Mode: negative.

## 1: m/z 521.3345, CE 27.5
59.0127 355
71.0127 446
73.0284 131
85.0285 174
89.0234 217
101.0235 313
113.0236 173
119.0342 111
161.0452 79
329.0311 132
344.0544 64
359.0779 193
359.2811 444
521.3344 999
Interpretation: Precursor loses C6H10O5 to 359.2811. Formula candidates: C27H45N4O6- (78% of fragment height).

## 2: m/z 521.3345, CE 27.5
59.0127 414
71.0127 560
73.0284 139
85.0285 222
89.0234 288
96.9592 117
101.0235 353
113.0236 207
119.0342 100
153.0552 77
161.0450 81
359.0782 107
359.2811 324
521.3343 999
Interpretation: Precursor loses C6H10O5 to 359.2811. Formula candidates: C27H45N4O6- (88% of fragment height).

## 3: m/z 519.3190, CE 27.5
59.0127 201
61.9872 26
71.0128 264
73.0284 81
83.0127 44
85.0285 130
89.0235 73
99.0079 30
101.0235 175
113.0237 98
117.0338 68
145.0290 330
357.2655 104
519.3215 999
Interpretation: Precursor loses C6H10O5 to 357.2655. Formula candidates: C27H43N4O6- (94% of fragment height).

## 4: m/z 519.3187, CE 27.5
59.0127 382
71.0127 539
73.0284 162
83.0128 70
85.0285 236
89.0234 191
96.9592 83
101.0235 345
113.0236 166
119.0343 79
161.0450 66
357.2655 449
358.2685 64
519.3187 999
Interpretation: Precursor loses C6H10O5 to 357.2655. Formula candidates: C27H43N4O6- (90% of fragment height).

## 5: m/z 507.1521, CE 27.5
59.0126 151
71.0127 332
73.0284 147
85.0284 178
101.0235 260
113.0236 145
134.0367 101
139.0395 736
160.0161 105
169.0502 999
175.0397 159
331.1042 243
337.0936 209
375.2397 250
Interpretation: Formula candidates: C25H23N4O8- (89% of fragment height).

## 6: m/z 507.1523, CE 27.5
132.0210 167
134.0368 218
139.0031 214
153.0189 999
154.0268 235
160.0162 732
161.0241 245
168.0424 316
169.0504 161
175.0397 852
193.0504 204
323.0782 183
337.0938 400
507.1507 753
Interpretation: Tentative composition C24H27O12-.
Peak formulas, by exact mass: m/z 507.1507 precursor; m/z 337.0938 C16H17O8-; m/z 323.0782 C15H15O8-; m/z 193.0504 C10H9O4-; m/z 175.0397 C10H7O3-; m/z 169.0504 C8H9O4-; m/z 168.0424 C8H8O4-•; m/z 161.0241 C9H5O3-; m/z 154.0268 C7H6O4-•; m/z 153.0189 C7H5O4-; m/z 134.0368 C8H6O2-•

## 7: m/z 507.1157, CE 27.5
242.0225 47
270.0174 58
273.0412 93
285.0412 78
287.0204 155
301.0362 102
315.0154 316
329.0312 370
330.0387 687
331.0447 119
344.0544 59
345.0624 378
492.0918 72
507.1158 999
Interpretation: Likely Syringetin-3-O-glucoside, COc1cc(-c2oc3cc(O)cc(O)c3c(=O)c2OC2OC(CO)C(O)C(O)C2O)cc(OC)c1O or a close isomer (C23H24O13, [M-H]-).
Peak formulas, by exact mass: m/z 507.1158 precursor; m/z 492.0918 C22H20O13-•; m/z 345.0624 C17H13O8-; m/z 330.0387 C16H10O8-•; m/z 329.0312 C16H9O8-; m/z 301.0362 C15H9O7-; m/z 285.0412 C15H9O6-; m/z 273.0412 C14H9O6-

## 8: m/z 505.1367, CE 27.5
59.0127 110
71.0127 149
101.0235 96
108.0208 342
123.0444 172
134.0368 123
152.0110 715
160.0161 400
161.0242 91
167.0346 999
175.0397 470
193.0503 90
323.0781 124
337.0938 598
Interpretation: By mass alone: 108.0208 C4H2N3O-. Formula candidates: C25H21N4O8- (94% of fragment height).

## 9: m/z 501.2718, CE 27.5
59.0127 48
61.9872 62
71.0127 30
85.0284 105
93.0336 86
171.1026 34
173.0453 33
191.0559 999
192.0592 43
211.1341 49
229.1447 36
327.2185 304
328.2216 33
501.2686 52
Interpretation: Tentative composition C25H41O10-.
Peak formulas, by exact mass: m/z 501.2686 precursor; m/z 327.2185 C18H31O5-; m/z 211.1341 C12H19O3-; m/z 191.0559 C7H11O6-

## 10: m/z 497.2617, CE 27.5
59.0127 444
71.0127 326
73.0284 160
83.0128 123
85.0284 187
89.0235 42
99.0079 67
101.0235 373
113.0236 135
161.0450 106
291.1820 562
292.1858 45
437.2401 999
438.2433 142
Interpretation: Precursor loses C2H4O2 to 437.2401. Formula candidates: C23H37N4O8- (87% of fragment height).

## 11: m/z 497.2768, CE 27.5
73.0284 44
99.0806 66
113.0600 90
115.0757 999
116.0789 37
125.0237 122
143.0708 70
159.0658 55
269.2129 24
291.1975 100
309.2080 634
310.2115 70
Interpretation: Formula candidates: C27H37N4O5- (89% of fragment height).

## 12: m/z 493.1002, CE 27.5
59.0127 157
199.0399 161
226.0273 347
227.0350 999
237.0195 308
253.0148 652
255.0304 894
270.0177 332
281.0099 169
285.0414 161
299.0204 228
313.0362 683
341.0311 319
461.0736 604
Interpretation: Tentative composition C22H21O13-.
Peak formulas, by exact mass: m/z 461.0736 C21H17O12-; m/z 341.0311 C17H9O8-; m/z 313.0362 C16H9O7-; m/z 285.0414 C15H9O6-; m/z 227.0350 C13H7O4-; m/z 199.0399 C12H7O3-

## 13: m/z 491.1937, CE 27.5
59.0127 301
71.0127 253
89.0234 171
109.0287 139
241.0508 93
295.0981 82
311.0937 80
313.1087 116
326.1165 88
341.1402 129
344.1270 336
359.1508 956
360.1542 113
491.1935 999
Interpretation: Tentatively Schizandriside, COc1cc(C2c3cc(O)c(OC)cc3CC(CO)C2COC2OCC(O)C(O)C2O)ccc1O or a related isomer (C25H32O10, [M-H]-). Class: Lignan glycosides.
Possible structures for C25H32O10 [M-H]- (probability): Schizandriside, COc1cc(C2c3cc(O)c(OC)cc3CC(CO)C2COC2OCC(O)C(O)C2O)ccc1O: 0.20; Isolariciresinol 9'-O-arabinofuranoside, COc1cc(C2c3cc(O)c(OC)cc3CC(CO)C2COC2OC(CO)C(O)C2O)ccc1O: 0.06; something else: 0.74
Peak formulas, by exact mass: m/z 491.1935 precursor; m/z 359.1508 C20H23O6-; m/z 344.1270 C19H20O6-•; m/z 341.1402 C20H21O5-; m/z 313.1087 C18H17O5-; m/z 311.0937 C18H15O5-; m/z 295.0981 C18H15O4-; m/z 241.0508 C14H9O4-

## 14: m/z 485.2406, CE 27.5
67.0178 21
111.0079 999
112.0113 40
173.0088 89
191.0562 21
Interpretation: Formula candidates: C25H33N4O6- (90% of fragment height).

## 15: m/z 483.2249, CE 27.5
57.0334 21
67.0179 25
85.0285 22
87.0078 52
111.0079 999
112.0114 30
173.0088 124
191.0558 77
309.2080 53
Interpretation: Formula candidates: C25H31N4O6- (87% of fragment height).

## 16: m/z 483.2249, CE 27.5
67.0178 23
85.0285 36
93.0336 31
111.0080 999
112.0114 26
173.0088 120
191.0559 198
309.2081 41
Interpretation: Formula candidates: C25H31N4O6- (95% of fragment height).

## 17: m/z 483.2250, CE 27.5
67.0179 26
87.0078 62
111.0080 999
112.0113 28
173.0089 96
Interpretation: Formula candidates: C25H31N4O6- (92% of fragment height).

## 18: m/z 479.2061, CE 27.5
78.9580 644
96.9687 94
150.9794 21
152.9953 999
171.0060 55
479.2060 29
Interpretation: Likely formula C21H37O10P ([M-H]-, ion C21H36O10P-).
Peak formulas, by exact mass: m/z 479.2060 precursor; m/z 171.0060 C3H8O6P-; m/z 152.9953 C3H6O5P-

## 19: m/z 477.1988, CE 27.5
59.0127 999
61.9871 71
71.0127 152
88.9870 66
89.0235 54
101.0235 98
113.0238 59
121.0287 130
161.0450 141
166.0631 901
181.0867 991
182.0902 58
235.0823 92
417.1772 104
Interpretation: Tentative composition C21H33O12-. The call may need more than this one scan.
Possible structures for C19H30O10 [M+CH3COO]- (probability): COc1cc(CCCO)ccc1OC(CO)COC1OC(CO)C(O)C(O)C1O: 0.28; something else: 0.72
Peak formulas, by exact mass: m/z 417.1772 C19H29O10-; m/z 235.0823 C9H15O7-; m/z 181.0867 C10H13O3-; m/z 166.0631 C9H10O3-•; m/z 161.0450 C6H9O5-; m/z 113.0238 C5H5O3-

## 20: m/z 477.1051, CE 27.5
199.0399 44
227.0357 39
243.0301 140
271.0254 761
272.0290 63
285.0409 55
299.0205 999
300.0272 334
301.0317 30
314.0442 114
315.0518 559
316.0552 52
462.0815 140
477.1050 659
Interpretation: Tentatively Neochilenin, COc1c(-c2ccc(OC3OC(CO)C(O)C(O)C3O)c(O)c2)oc2cc(O)cc(O)c2c1=O or a related isomer (C22H22O12, [M-H]-). Class: Flavonoids.
Peak formulas, by exact mass: m/z 477.1050 precursor; m/z 462.0815 C21H18O12-•; m/z 315.0518 C16H11O7-; m/z 314.0442 C16H10O7-•; m/z 300.0272 C15H8O7-•; m/z 285.0409 C15H9O6-; m/z 243.0301 C13H7O5-; m/z 199.0399 C12H7O3-

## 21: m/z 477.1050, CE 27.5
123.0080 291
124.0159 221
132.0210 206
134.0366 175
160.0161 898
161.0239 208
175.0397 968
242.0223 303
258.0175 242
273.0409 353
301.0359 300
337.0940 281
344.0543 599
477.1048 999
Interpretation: Tentative composition C22H21O12-.
Possible structures for C22H22O12 [M-H]- (probability): COc1cc(-c2oc3cc(O)cc(O)c3c(=O)c2OC2OCC(O)C(O)C2O)cc(OC)c1O: 0.10; COc1cc(-c2oc3cc(O)cc(O)c3c(=O)c2OC2OC(CO)C(O)C2O)cc(OC)c1O: 0.05; COc1cc2oc(-c3ccc(O)c(O)c3)c(OC3OCC(O)(CO)C3O)c(=O)c2c(O)c1OC: 0.04; something else: 0.81
Peak formulas, by exact mass: m/z 477.1048 precursor; m/z 344.0543 C17H12O8-•; m/z 337.0940 C16H17O8-; m/z 301.0359 C15H9O7-; m/z 273.0409 C14H9O6-; m/z 175.0397 C10H7O3-; m/z 161.0239 C9H5O3-; m/z 124.0159 C6H4O3-•

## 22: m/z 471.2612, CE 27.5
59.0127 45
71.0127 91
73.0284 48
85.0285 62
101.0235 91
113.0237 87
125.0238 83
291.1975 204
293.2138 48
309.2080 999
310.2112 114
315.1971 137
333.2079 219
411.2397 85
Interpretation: Likely formula C24H40O9 ([M-H]-, ion C24H39O9-).
Peak formulas, by exact mass: m/z 411.2397 C22H35O7-; m/z 333.2079 C20H29O4-; m/z 309.2080 C18H29O4-; m/z 293.2138 C18H29O3-; m/z 291.1975 C18H27O3-; m/z 125.0238 C6H5O3-

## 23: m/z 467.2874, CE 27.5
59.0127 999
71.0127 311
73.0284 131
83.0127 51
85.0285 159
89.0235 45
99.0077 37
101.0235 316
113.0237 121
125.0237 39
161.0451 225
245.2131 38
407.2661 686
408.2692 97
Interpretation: Precursor loses C2H4O2 to 407.2661. Formula candidates: C23H39N4O6- (95% of fragment height).

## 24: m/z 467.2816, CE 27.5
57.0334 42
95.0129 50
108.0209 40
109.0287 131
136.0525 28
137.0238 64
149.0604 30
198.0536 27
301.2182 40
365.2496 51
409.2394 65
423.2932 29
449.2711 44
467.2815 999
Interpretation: Precursor loses H2O to 449.2711, CO2 to 423.2932. By mass alone: 108.0209 C4H2N3O-.

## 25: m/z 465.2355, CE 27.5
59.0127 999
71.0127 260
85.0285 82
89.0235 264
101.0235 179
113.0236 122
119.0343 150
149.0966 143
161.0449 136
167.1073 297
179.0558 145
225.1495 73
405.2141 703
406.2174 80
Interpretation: Precursor loses C2H4O2 to 405.2141. Formula candidates: C22H33N4O7- (94% of fragment height).

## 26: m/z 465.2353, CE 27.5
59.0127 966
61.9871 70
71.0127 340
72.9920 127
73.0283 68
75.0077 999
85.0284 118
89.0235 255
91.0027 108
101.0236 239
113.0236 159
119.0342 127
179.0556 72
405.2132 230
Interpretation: Formula candidates: C22H33N4O7- (82% of fragment height).

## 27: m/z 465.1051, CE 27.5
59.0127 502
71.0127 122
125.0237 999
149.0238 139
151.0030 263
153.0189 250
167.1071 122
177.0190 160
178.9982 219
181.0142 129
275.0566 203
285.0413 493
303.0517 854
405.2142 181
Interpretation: Precursor loses C6H10O5 to 303.0517, C6H12O6 to 285.0413. Formula candidates: C22H17N4O8- (93% of fragment height). If right, neutral C22H18N4O8, [M-H]-. Assuming C22H17N4O8-: main product ions: 303.0517 C15H11O7-, 285.0413 C15H9O6-, 275.0566 C14H11O6-, 181.0142 C8H5O5-, 177.0190 C9H5O4-, 153.0189 C7H5O4-, 149.0238 C8H5O3-.

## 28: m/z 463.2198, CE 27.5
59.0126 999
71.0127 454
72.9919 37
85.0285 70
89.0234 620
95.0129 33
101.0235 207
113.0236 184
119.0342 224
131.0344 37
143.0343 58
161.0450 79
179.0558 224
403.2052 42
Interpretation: Formula candidates: C22H31N4O7- (90% of fragment height).

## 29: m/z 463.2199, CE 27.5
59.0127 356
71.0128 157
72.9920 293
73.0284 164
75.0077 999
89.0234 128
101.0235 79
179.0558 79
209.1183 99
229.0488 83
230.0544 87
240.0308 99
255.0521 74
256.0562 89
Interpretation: Formula candidates: C22H31N4O7- (80% of fragment height).

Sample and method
Source given for the study: Macadamia ternifolia
MS platform: Q Exactive
Data set: Reference metabolome of Macadamia ternifolia, several tissues, redundant spectra removed
